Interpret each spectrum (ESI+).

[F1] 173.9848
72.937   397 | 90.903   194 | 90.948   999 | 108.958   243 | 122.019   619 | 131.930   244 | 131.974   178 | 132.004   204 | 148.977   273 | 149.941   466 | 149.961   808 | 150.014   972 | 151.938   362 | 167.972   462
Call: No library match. No confident formula. Neutral losses: C2H2O to 131.974. RT 288 s.

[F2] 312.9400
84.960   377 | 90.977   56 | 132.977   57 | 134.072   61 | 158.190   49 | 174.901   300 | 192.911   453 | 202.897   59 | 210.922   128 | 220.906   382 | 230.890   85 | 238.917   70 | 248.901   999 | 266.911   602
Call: Reads as inorganic or metal-containing ion. RT 290 s.

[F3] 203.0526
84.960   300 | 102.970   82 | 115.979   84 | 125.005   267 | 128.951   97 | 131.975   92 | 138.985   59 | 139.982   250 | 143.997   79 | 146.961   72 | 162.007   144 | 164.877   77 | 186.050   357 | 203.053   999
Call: Tentatively Diphenylsulfoxide, [O-][S+](c1ccccc1)c1ccccc1 or a related isomer (C12H10OS, [M+H]+). RT 302 s.

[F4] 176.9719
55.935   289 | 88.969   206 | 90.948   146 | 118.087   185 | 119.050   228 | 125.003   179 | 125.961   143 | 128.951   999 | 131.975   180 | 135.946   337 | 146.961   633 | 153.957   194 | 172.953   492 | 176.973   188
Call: Reads as inorganic or metal-containing ion. RT 302 s.

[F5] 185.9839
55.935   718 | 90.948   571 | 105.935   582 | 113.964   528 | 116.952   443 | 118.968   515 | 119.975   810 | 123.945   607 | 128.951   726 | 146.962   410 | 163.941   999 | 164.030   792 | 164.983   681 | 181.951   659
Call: Reads as inorganic or metal-containing ion. RT 305 s.

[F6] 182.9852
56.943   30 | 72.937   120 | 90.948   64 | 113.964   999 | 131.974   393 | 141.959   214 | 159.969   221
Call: Reads as inorganic or metal-containing ion. RT 305 s.

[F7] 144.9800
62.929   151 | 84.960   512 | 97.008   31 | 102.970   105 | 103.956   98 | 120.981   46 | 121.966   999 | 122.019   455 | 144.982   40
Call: Reads as inorganic or metal-containing ion. RT 310 s.

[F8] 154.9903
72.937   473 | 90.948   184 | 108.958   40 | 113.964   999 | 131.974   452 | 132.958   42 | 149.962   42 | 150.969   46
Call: Reads as inorganic or metal-containing ion. RT 311 s.

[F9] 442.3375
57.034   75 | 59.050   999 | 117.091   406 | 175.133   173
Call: [M+NH4]+ of C21H44O8, probably PPG (7), CC(O)COC(C)COC(C)COC(C)COC(C)COC(C)COC(C)CO. RT 323 s.
Structure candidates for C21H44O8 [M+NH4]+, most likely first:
- PPG (7), CC(O)COC(C)COC(C)COC(C)COC(C)COC(C)COC(C)CO (0.86)
- CC(O)COCC(C)OCC(C)OCC(C)OCC(C)OCC(C)OCC(C)O (0.03)
- none of these (0.11)
Peaks:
- 57.034 C3H5O+
- 59.050 C3H7O+
- 117.091 C6H13O2+
- 175.133 C9H19O3+

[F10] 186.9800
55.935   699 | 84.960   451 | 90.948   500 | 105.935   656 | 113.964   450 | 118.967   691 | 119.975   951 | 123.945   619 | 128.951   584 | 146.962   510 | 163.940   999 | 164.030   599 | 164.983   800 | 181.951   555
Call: Reads as inorganic or metal-containing ion. RT 324 s.

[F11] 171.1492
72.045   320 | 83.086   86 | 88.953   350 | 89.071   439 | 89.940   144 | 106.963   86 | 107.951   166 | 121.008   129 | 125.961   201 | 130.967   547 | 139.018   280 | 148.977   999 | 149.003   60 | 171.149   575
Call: Tentative composition C9H19N2O+. Some main peaks are unassigned, so the spectrum may be mixed. RT 325 s.

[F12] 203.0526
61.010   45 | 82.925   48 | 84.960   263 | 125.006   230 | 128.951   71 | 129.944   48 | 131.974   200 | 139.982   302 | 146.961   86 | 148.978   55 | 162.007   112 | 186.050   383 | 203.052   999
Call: Tentatively Diphenylsulfoxide, [O-][S+](c1ccccc1)c1ccccc1 or a related isomer (C12H10OS, [M+H]+). RT 330 s.

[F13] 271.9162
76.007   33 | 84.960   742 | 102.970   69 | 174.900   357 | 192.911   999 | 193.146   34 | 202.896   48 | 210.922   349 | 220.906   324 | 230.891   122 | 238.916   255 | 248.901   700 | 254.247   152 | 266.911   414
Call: Reads as inorganic or metal-containing ion. RT 330 s.

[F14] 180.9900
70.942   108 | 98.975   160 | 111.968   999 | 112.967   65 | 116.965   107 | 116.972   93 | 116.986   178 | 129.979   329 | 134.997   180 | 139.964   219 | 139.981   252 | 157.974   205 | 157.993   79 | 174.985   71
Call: Reads as inorganic or metal-containing ion. RT 331 s.

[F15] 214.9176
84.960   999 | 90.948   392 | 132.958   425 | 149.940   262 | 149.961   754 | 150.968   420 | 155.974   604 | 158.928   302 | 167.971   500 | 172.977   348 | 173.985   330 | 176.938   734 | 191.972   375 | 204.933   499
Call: Reads as inorganic or metal-containing ion. RT 332 s.

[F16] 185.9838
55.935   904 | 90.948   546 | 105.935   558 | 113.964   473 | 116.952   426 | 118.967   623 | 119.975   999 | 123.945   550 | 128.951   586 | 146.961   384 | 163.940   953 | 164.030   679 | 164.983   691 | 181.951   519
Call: Reads as inorganic or metal-containing ion. RT 335 s.

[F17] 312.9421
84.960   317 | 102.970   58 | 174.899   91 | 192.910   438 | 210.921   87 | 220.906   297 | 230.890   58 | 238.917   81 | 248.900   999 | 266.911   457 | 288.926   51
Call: Reads as inorganic or metal-containing ion. RT 335 s.

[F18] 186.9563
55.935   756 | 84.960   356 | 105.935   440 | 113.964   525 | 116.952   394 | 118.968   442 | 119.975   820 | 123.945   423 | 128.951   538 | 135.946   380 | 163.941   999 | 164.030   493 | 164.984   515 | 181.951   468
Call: Reads as inorganic or metal-containing ion. RT 338 s.

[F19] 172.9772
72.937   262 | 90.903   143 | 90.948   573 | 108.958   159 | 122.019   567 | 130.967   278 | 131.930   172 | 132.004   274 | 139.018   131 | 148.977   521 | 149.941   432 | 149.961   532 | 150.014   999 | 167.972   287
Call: Reads as inorganic or metal-containing ion. RT 339 s.

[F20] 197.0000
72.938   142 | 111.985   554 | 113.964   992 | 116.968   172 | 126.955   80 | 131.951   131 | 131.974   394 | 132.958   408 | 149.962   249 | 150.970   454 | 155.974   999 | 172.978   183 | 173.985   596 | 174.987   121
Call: Reads as iron adduct ion (FeC4H10N2O2Na+). RT 341 s.

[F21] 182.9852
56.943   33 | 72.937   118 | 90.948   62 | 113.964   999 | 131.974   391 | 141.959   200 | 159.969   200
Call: Reads as inorganic or metal-containing ion. RT 341 s.

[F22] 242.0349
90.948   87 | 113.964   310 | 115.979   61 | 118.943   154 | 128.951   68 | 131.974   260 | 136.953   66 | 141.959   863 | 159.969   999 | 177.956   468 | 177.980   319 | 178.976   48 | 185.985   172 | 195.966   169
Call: Reads as inorganic or metal-containing ion. RT 344 s.

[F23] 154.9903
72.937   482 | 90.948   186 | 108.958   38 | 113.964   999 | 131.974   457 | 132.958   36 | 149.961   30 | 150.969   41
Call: Reads as inorganic or metal-containing ion. RT 346 s.

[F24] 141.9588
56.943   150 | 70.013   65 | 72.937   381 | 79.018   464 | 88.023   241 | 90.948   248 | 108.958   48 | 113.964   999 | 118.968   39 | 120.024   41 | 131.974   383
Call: Reads as inorganic or metal-containing ion. RT 352 s.

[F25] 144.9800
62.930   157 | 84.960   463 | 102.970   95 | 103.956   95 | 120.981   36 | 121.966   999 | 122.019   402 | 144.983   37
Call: Reads as inorganic or metal-containing ion. RT 360 s.

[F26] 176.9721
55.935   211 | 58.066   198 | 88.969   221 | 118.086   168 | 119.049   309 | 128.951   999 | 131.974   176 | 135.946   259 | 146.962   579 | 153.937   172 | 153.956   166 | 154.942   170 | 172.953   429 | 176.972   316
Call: Reads as inorganic or metal-containing ion. RT 360 s.

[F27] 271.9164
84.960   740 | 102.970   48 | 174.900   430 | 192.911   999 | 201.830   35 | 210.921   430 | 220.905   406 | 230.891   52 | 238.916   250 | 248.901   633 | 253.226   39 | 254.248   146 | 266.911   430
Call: Reads as inorganic or metal-containing ion. RT 361 s.

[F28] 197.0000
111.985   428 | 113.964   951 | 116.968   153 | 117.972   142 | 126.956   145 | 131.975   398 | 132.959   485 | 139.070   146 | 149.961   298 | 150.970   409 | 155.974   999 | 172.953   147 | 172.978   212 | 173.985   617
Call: Reads as iron adduct ion (FeC4H10N2O2Na+). RT 362 s.

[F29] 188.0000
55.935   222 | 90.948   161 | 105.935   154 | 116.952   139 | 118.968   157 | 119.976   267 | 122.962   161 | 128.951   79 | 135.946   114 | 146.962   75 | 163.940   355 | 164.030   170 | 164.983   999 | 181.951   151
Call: Reads as inorganic or metal-containing ion. RT 362 s.

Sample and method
Mass spectrometer: Q-Exactive plus
Sample: run type: blank
Title: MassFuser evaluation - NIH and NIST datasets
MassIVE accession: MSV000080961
